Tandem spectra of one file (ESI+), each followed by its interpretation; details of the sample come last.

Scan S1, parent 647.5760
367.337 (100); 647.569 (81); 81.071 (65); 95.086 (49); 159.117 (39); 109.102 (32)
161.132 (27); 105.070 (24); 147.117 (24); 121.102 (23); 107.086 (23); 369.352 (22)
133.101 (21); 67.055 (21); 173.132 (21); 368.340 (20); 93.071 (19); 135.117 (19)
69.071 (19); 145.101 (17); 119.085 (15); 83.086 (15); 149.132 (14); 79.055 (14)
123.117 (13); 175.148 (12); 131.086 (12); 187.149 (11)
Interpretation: Formula candidates: C45H75O2+ 0.77. Assuming C45H75O2+: main product ions: 369.352 C27H45+, 367.337 C27H43+, 187.149 C14H19+, 175.148 C13H19+, 173.132 C13H17+, 161.132 C12H17+, 159.117 C12H15+, 149.132 C11H17+, 147.117 C11H15+, 145.101 C11H13+, 135.117 C10H15+, 133.101 C10H13+, 131.086 C10H11+, 123.117 C9H15+, 121.102 C9H13+, 119.085 C9H11+, 109.102 C8H13+, 107.086 C8H11+, 105.070 C8H9+, 95.086 C7H11+, 93.071 C7H9+, 83.086 C6H11+, 81.071 C6H9+, 79.055 C6H7+, 69.071 C5H9+, 67.055 C5H7+. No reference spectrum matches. tR 1000 s.

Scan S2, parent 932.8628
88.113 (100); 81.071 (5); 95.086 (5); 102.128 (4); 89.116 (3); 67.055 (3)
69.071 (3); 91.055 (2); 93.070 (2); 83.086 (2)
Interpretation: Best ion formula, uncertain: C59H114NO6+. tR 1001 s.
Peak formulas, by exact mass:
- 81.071: C6H9+
- 95.086: C7H11+

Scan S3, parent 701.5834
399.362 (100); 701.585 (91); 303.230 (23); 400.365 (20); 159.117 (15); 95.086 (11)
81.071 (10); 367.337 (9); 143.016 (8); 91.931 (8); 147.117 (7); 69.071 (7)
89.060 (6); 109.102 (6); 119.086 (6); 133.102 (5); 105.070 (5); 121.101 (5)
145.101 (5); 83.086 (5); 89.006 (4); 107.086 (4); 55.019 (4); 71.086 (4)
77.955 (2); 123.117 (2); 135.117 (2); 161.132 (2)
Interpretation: Best ion formula, uncertain: C46H78NaO3+. tR 1001 s.
Peak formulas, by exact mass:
- 69.071: C5H9+
- 81.071: C6H9+
- 83.086: C6H11+
- 95.086: C7H11+
- 105.070: C8H9+
- 109.102: C8H13+
- 119.086: C9H11+
- 121.101: C9H13+
- 133.102: C10H13+
- 145.101: C11H13+
- 147.117: C11H15+
- 159.117: C12H15+
- 303.230: C18H32NaO2+
- 701.585: precursor

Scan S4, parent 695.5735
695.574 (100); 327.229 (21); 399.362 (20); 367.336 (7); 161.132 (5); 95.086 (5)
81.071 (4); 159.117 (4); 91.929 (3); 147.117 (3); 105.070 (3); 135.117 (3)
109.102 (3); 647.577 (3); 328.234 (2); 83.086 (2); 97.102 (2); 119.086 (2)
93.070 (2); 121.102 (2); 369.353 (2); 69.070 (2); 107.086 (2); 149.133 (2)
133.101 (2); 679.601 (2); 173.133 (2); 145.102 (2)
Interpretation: Tentatively the lipid CE 20:4 (C47H76O2, [M+Na]+). tR 1002 s.
Peak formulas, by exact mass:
- 69.070: C5H9+
- 81.071: C6H9+
- 83.086: C6H11+
- 93.070: C7H9+
- 95.086: C7H11+
- 97.102: C7H13+
- 105.070: C8H9+
- 107.086: C8H11+
- 109.102: C8H13+
- 119.086: C9H11+
- 121.102: C9H13+
- 133.101: C10H13+
- 135.117: C10H15+
- 145.102: C11H13+
- 147.117: C11H15+
- 149.133: C11H17+
- 159.117: C12H15+
- 161.132: C12H17+
- 173.133: C13H17+
- 327.229: C20H32NaO2+
- 695.574: precursor

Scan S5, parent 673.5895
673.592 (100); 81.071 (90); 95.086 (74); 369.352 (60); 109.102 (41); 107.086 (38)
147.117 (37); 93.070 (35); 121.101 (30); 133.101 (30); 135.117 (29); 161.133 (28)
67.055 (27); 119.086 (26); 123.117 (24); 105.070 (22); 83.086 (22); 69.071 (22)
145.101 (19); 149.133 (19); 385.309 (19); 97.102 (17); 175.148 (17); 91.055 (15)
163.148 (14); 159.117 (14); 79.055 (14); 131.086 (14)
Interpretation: Likely the lipid CE 20:4 (C47H76O2, [M+H]+). tR 1004 s.
Peak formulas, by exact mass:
- 67.055: C5H7+
- 69.071: C5H9+
- 79.055: C6H7+
- 81.071: C6H9+
- 83.086: C6H11+
- 91.055: C7H7+
- 93.070: C7H9+
- 95.086: C7H11+
- 97.102: C7H13+
- 105.070: C8H9+
- 107.086: C8H11+
- 109.102: C8H13+
- 119.086: C9H11+
- 121.101: C9H13+
- 123.117: C9H15+
- 131.086: C10H11+
- 133.101: C10H13+
- 135.117: C10H15+
- 145.101: C11H13+
- 147.117: C11H15+
- 149.133: C11H17+
- 159.117: C12H15+
- 161.133: C12H17+
- 163.148: C12H19+
- 175.148: C13H19+
- 369.352: C27H45+
- 673.592: precursor

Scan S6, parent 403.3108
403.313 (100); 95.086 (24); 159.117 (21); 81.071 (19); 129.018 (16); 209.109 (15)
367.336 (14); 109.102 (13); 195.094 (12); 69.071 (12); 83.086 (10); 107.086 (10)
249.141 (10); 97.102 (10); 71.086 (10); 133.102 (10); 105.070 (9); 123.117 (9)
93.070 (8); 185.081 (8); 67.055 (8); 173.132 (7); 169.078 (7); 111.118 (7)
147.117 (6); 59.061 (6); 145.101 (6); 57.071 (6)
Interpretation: Precursor loses HCl to 367.336. Low-mass fragments fit 159.117 C12H15+, 133.102 C10H13+, 123.117 C9H15+, 111.118 C8H15+, 109.102 C8H13+, 107.086 C8H11+, 105.070 C8H9+, 97.102 C7H13+, 95.086 C7H11+, 93.070 C7H9+, 83.086 C6H11+, 81.071 C6H9+, 71.086 C5H11+, 69.071 C5H9+, 67.055 C5H7+, 59.061 C2H7N2+, 57.071 C4H9+. Formula candidates: C28H39N2+ 0.35; C27H44Cl+ 0.12. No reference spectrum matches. tR 1004 s.

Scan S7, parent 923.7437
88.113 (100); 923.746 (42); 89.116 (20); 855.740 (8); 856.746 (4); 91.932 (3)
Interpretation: Composition C57H104KO6+; not identified further. This ion alone may not settle the call. Much of the strong signal is not assigned to this ion. tR 1005 s.

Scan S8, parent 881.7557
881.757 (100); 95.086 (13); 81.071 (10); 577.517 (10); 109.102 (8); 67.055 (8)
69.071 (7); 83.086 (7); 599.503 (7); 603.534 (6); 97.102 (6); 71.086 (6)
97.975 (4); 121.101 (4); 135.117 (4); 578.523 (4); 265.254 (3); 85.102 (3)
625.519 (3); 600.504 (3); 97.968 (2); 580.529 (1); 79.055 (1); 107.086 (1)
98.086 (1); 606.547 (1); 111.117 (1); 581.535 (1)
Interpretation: Ion C55H102NaO6+, likely [M+Na]+ of C55H102O6; structure open. Likely class: Glycerolipids. tR 1006 s.
Peak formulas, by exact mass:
- 67.055: C5H7+
- 69.071: C5H9+
- 71.086: C5H11+
- 79.055: C6H7+
- 81.071: C6H9+
- 83.086: C6H11+
- 85.102: C6H13+
- 95.086: C7H11+
- 97.102: C7H13+
- 107.086: C8H11+
- 109.102: C8H13+
- 111.117: C8H15+
- 121.101: C9H13+
- 135.117: C10H15+
- 265.254: C18H33O+
- 577.517: C35H70NaO4+
- 581.535: C40H69O2+
- 625.519: C39H70NaO4+
- 881.757: precursor

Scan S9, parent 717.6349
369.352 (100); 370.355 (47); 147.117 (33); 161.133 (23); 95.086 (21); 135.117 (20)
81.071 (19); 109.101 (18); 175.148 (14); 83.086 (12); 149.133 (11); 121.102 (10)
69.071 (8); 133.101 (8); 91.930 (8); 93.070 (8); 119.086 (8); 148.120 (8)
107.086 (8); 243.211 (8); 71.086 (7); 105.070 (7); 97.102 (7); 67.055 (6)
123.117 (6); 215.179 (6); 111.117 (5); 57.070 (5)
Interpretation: Tentatively the lipid CE 22:5 (C49H78O2, [M+NH4]+). What was isolated is the M+1 isotope of that ion. tR 1006 s.

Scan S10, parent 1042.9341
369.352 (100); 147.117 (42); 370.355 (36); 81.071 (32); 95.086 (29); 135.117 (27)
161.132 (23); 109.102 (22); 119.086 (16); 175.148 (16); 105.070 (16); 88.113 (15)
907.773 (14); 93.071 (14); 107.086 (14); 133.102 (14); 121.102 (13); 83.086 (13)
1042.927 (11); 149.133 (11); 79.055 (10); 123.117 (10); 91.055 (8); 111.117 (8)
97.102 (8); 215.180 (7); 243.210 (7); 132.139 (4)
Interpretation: Low-mass fragments fit 149.133 C11H17+, 147.117 C11H15+, 135.117 C10H15+, 133.102 C10H13+, 123.117 C9H15+, 121.102 C9H13+, 119.086 C9H11+, 111.117 C8H15+, 109.102 C8H13+, 107.086 C8H11+, 105.070 C8H9+, 97.102 C7H13+, 95.086 C7H11+, 93.071 C7H9+, 91.055 C7H7+, 88.113 C5H14N+, 83.086 C6H11+, 81.071 C6H9+, 79.055 C6H7+. No confident formula. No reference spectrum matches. tR 1007 s.

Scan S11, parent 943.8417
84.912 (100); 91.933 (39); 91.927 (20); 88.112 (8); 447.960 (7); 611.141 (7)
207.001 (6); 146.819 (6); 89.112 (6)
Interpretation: Best ion formula, uncertain: C59H111N2O6+. This ion alone may not settle the call. Much of the strong signal is not assigned to this ion. tR 1007 s.

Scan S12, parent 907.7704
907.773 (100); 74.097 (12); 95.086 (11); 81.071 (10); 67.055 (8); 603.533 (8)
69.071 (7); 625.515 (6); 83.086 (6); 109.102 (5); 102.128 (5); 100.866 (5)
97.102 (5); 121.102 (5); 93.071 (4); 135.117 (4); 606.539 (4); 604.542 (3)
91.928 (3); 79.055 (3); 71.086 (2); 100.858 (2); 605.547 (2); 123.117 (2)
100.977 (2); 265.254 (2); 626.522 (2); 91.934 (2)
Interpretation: Composition C57H104NaO6+; not identified further. Likely class: Glycerolipids. tR 1007 s.
Peak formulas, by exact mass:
- 67.055: C5H7+
- 69.071: C5H9+
- 71.086: C5H11+
- 79.055: C6H7+
- 81.071: C6H9+
- 83.086: C6H11+
- 93.071: C7H9+
- 95.086: C7H11+
- 97.102: C7H13+
- 109.102: C8H13+
- 121.102: C9H13+
- 123.117: C9H15+
- 135.117: C10H15+
- 265.254: C18H33O+
- 603.533: C37H72NaO4+
- 606.539: C40H71NaO2+•
- 907.773: precursor

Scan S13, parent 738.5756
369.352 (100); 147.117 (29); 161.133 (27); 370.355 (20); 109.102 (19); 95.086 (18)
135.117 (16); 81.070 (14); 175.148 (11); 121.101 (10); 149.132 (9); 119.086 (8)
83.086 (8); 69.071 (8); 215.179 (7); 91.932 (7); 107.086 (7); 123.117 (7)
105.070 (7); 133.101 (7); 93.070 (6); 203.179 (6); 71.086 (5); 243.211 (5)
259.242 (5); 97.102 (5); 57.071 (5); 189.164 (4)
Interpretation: Low-mass fragments fit 161.133 C12H17+, 149.132 C11H17+, 147.117 C11H15+, 135.117 C10H15+, 133.101 C10H13+, 123.117 C9H15+, 121.101 C9H13+, 119.086 C9H11+, 109.102 C8H13+, 107.086 C8H11+, 105.070 C8H9+, 95.086 C7H11+, 93.070 C7H9+, 83.086 C6H11+, 81.070 C6H9+, 71.086 C5H11+, 69.071 C5H9+. No confident formula. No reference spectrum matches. tR 1008 s.

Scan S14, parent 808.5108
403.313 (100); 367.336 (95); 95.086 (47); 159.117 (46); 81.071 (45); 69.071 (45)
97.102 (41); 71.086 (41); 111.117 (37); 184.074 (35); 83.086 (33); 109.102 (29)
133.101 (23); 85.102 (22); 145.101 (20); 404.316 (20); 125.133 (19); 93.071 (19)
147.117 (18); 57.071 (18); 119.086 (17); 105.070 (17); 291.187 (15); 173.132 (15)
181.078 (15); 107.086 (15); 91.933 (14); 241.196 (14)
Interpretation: Low-mass fragments fit 159.117 C12H15+, 147.117 C11H15+, 145.101 C11H13+, 133.101 C10H13+, 125.133 C9H17+, 119.086 C9H11+, 111.117 C8H15+, 109.102 C8H13+, 107.086 C8H11+, 105.070 C8H9+, 97.102 C7H13+, 95.086 C7H11+, 93.071 C7H9+, 85.102 C6H13+, 83.086 C6H11+, 81.071 C6H9+, 71.086 C5H11+, 69.071 C5H9+, 57.071 C4H9+. No confident formula. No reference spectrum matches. tR 1008 s.

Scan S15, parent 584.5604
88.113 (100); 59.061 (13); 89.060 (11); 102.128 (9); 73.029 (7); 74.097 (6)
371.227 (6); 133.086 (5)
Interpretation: Low-mass fragments fit 102.128 C6H16N+, 89.060 C4H9O2+, 88.113 C5H14N+, 74.097 C4H12N+, 73.029 C3H5O2+. Formula candidates: C36H74NO4+ 0.69. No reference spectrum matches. tR 1011 s.

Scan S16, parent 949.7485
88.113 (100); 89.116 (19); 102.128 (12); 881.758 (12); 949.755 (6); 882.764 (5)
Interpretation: Low-mass fragments fit 102.128 C6H16N+, 88.113 C5H14N+. No confident formula. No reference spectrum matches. tR 1012 s.

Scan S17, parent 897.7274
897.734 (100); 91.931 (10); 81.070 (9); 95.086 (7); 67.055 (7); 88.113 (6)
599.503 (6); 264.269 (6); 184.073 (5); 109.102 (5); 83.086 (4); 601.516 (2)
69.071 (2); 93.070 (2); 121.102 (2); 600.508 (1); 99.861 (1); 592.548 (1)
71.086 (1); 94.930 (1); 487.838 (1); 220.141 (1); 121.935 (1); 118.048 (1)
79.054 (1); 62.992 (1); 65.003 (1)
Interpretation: Low-mass fragments fit 121.102 C9H13+, 109.102 C8H13+, 95.086 C7H11+, 93.070 C7H9+, 88.113 C5H14N+, 83.086 C6H11+, 81.070 C6H9+, 79.054 C6H7+, 71.086 C5H11+, 69.071 C5H9+, 67.055 C5H7+. No confident formula. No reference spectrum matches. tR 1013 s.

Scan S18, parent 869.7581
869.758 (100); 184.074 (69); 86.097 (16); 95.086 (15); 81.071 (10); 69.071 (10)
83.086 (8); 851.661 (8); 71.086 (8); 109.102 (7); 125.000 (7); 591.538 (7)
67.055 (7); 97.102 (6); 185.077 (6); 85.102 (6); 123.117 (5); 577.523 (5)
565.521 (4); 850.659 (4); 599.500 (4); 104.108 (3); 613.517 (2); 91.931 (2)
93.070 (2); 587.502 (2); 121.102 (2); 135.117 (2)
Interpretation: Low-mass fragments fit 123.117 C9H15+, 109.102 C8H13+, 97.102 C7H13+, 95.086 C7H11+, 86.097 C5H12N+, 85.102 C6H13+, 83.086 C6H11+, 81.071 C6H9+, 71.086 C5H11+, 69.071 C5H9+, 67.055 C5H7+. No confident formula. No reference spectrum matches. tR 1013 s.

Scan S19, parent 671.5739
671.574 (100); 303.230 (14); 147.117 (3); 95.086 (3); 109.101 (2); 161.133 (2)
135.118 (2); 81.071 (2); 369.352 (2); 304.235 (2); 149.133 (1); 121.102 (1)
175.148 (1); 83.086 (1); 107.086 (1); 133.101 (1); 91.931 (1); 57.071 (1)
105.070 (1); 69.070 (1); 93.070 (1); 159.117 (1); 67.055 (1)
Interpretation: Tentatively the lipid CE 18:2 (C45H76O2, [M+Na]+). tR 1014 s.
Peak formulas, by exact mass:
- 57.071: C4H9+
- 67.055: C5H7+
- 69.070: C5H9+
- 81.071: C6H9+
- 83.086: C6H11+
- 93.070: C7H9+
- 95.086: C7H11+
- 105.070: C8H9+
- 107.086: C8H11+
- 109.101: C8H13+
- 121.102: C9H13+
- 133.101: C10H13+
- 135.118: C10H15+
- 147.117: C11H15+
- 149.133: C11H17+
- 159.117: C12H15+
- 161.133: C12H17+
- 175.148: C13H19+
- 303.230: C18H32NaO2+
- 671.574: precursor

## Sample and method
Organism or sample type: Homo sapiens
MS platform: Q-Exactive
Preparation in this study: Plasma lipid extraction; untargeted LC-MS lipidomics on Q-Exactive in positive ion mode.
Method: positive mode LC-MS, Q-Exactive
Material: plasma
Clinical group: early-stage lung cancer
Study: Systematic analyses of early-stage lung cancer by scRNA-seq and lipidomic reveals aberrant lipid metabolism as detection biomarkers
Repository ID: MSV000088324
